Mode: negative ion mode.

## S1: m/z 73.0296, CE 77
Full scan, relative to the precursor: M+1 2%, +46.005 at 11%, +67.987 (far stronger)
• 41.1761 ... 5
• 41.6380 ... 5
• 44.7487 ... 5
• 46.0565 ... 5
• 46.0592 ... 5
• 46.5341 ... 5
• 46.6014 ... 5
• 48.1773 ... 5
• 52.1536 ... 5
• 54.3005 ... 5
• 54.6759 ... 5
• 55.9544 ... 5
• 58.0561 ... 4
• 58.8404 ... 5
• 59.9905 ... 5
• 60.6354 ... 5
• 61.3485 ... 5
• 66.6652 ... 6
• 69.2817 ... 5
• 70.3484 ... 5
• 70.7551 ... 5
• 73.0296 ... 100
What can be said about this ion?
Ion formula probably C3H5O2-. It comes off at 11.0 min.

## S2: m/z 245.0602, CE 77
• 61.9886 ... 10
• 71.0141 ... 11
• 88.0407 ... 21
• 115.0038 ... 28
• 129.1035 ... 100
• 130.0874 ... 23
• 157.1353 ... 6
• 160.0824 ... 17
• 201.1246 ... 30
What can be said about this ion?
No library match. Candidate ion formulas, none certain: C9H13N2O4S-, score 0.85. Under C9H13N2O4S-: fragment formulas: 130.0874 C6H12NO2-, 129.1035 C6H13N2O-, 115.0038 C4H3O4-, 88.0407 C3H6NO2-, 71.0141 C3H3O2-. The spectrum may be mixed. It comes off at 11.0 min.

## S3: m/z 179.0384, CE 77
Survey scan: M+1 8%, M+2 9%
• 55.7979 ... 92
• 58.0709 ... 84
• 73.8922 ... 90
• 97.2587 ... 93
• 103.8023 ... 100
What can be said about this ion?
Ion formula probably C6H11O4S-. This ion alone may not settle the call. Much of the strong signal is not assigned to this ion. It comes off at 11.0 min.

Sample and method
Source: Escherichia coli
Acquired on: Thermo Orbitrap Exploris 240
Sample: treatment: untreated growth control; material: bacterial cell pellet; strain: clinical isolate; time: 2 h
Study: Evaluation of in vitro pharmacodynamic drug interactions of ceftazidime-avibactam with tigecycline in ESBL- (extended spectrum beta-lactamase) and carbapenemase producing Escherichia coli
